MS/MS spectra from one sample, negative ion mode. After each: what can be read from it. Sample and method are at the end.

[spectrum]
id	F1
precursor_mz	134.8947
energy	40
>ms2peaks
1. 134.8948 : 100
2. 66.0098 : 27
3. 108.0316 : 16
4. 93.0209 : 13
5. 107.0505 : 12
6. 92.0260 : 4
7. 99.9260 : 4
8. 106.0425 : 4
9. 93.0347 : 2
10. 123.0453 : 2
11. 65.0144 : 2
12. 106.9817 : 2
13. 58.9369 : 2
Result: Unknown. The spectrum may be mixed. Eluted at 0.5 min.

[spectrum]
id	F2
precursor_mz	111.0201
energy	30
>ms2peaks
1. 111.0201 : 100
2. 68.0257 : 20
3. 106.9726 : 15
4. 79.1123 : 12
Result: Ion formula probably C4H3N2O2-. Eluted at 0.3 min.

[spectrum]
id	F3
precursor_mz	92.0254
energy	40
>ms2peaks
1. 92.0257 : 100 C4H2N3- (precursor)
2. 65.0145 : 53 C3HN2- loss of HCN
3. 66.0100 : 25
4. 75.9903 : 22
Result: Likely formula C4H3N3 ([M-H]-, ion C4H2N3-). Eluted at 0.3 min.

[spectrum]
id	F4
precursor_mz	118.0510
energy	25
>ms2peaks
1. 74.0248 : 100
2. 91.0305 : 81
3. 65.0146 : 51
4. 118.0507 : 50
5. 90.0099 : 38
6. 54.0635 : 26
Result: Likely formula C4H9NO3 ([M-H]-, ion C4H8NO3-). The spectrum may be mixed. Eluted at 0.4 min.

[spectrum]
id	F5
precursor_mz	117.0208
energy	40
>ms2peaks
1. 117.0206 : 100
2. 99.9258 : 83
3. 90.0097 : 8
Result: Likely inorganic or metal-containing ion. The spectrum may be mixed. Eluted at 0.5 min.

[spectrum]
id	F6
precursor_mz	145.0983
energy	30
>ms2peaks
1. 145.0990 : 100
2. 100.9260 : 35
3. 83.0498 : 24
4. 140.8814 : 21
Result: Ion formula probably C6H13N2O2-. The spectrum may be mixed. Eluted at 0.5 min.

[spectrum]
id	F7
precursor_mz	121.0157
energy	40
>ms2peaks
1. 121.0159 : 100 C4HN4O- (precursor)
2. 94.0241 : 12
3. 93.0207 : 7
4. 65.0146 : 6 C3HN2- loss of CN2O
Result: Ion formula probably C4HN4O-. The spectrum may be mixed. Eluted at 0.4 min.

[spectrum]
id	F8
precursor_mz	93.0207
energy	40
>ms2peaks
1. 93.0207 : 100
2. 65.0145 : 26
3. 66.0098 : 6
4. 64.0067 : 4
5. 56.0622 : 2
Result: Likely formula C3H2N4 ([M-H]-, ion C3HN4-). Eluted at 0.3 min.

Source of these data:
Mass spectrometer: Thermo Orbitrap Exploris 120
Run type: pooled QC
Run details: chromatography: HILIC; Atlantis Premier BEH Z-HILIC Column (2.1 × 100 mm, 1.7 μm); material: Tumor cells
Data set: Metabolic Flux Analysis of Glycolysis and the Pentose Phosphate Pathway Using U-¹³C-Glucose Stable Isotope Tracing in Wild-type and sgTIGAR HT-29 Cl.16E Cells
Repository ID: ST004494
